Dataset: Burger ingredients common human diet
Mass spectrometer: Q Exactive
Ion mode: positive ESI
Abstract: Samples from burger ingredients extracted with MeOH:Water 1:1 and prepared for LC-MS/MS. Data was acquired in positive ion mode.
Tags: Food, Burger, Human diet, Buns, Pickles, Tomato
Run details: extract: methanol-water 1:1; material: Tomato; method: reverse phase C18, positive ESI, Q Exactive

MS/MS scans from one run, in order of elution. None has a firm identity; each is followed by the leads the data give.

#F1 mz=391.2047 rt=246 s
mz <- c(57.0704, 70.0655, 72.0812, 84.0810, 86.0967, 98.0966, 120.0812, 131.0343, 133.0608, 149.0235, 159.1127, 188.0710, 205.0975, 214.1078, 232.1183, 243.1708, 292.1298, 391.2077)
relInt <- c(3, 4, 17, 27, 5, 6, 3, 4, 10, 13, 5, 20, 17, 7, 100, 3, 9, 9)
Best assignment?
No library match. Formula: undetermined. Small ions: 98.0966 C6H12N+, 84.0810 C5H10N+, 72.0812 C4H10N+.

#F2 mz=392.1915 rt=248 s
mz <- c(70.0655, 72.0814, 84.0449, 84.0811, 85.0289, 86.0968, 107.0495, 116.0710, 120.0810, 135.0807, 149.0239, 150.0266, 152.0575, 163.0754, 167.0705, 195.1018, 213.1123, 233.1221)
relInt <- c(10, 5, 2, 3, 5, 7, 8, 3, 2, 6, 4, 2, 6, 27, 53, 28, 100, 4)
annotation <- c(NA, NA, NA, NA, "C4H5O2+", NA, "C7H7O+", NA, NA, "C9H11O+", NA, NA, NA, "C10H11O2+", "C9H11O3+", "C11H15O3+", "C11H17O4+", NA)
Identity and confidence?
[M+NH4]+ of C17H26O9; a weak lead is Dihydrosyringin, COc1cc(CCCO)cc(OC)c1OC1OC(CO)C(O)C(O)C1O or something close to it. Likely class: Organooxygen compounds.
Chance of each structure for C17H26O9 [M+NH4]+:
- 59% Dihydrosyringin, COc1cc(CCCO)cc(OC)c1OC1OC(CO)C(O)C(O)C1O
- 41% other

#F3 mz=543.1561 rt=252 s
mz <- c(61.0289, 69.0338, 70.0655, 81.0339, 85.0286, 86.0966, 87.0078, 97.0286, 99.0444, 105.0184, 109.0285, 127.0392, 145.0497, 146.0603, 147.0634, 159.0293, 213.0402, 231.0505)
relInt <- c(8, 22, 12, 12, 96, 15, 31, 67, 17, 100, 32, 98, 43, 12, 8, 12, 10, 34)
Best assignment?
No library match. Formula candidates: C33H23N2O6+ (92% of fragment height). Small ions: 159.0293 C6H7O5+, 145.0497 C6H9O4+, 127.0392 C6H7O3+, 109.0285 C6H5O2+, 105.0184 C3H5O4+, 99.0444 C5H7O2+, 97.0286 C5H5O2+, 87.0078 C3H3O3+, 86.0966 C5H12N+, 85.0286 C4H5O2+, 81.0339 C5H5O+, 70.0655 C4H8N+, 69.0338 C4H5O+, 61.0289 C2H5O2+.

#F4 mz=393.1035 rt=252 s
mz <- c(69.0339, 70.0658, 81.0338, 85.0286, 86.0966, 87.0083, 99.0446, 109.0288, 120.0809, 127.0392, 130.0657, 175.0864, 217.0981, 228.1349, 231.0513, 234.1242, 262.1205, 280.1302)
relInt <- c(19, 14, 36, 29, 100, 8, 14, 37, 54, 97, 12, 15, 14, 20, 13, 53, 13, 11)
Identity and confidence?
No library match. Formula: undetermined. Losses from the precursor: C6H10O5 to 231.0513. Small ions: 130.0657 C9H8N+, 127.0392 C6H7O3+, 120.0809 C8H10N+, 109.0288 C6H5O2+, 99.0446 C5H7O2+, 87.0083 C3H3O3+, 86.0966 C5H12N+, 85.0286 C4H5O2+, 81.0338 C5H5O+, 70.0658 C4H8N+, 69.0339 C4H5O+.

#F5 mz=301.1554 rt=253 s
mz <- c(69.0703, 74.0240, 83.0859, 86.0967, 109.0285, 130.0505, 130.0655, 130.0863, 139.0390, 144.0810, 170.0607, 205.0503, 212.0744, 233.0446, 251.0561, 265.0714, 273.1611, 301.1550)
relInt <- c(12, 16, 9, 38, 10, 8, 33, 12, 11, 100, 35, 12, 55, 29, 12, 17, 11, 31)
annotation <- c("C5H9+", "C2H4NO2+", "C6H11+", "C5H12N+", "C6H5O2+", "C5H8NO3+", "C9H8N+", "C6H12NO2+", "C7H7O3+", "C10H10N+", "C11H8NO+", NA, NA, NA, NA, NA, "C16H21N2O2+ loss of CO", "precursor")
Identity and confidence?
Ion formula probably C17H21N2O3+.

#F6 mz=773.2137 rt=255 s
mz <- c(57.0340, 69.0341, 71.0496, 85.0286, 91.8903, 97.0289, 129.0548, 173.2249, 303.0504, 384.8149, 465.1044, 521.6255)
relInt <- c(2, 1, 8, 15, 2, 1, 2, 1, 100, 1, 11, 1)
annotation <- c(NA, NA, "C4H7O+", "C4H5O2+", NA, NA, NA, NA, "C15H11O7+", NA, "C21H21O12+", NA)
Identity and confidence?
C33H41O21+; most likely C33H40O21 as [M+H]+. No structure assigned. Likely class: Flavonoids.
Chance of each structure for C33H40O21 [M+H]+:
- 8% CC1OC(OC2C(Oc3c(-c4ccc(O)c(O)c4)oc4cc(OC5OC(CO)C(O)C(O)C5O)cc(O)c4c3=O)OC(CO)C(O)C2O)C(O)C(O)C1O
- 4% CC1OC(OCC2OC(Oc3c(-c4ccc(O)cc4)oc4cc(O)c(OC5OC(CO)C(O)C(O)C5O)c(O)c4c3=O)C(O)C(O)C2O)C(O)C(O)C1O
- 3% CC1OC(OCC2OC(Oc3cc(O)c4c(=O)c(OC5OC(CO)C(O)C(O)C5O)c(-c5ccc(O)c(O)c5)oc4c3)C(O)C(O)C2O)C(O)C(O)C1O
- 85% other

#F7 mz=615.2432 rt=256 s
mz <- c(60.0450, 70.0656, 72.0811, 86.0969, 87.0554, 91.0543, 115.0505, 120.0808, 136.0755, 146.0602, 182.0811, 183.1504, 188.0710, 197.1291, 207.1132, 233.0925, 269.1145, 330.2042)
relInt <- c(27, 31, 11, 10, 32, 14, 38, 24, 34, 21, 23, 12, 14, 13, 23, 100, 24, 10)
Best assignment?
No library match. Formula: undetermined. Small ions: 120.0808 C8H10N+, 115.0505 C4H7N2O2+, 91.0543 C7H7+, 87.0554 C3H7N2O+, 86.0969 C5H12N+, 72.0811 C4H10N+, 70.0656 C4H8N+, 60.0450 C2H6NO+.

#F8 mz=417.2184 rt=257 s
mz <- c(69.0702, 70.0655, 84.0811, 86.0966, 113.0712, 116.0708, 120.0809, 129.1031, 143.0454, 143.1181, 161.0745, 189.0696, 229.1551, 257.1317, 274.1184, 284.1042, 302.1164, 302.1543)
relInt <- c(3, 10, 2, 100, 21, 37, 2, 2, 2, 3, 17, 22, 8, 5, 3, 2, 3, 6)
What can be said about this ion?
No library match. Formula: undetermined. Small ions: 116.0708 C5H10NO2+, 113.0712 C5H9N2O+, 86.0966 C5H12N+, 70.0655 C4H8N+.
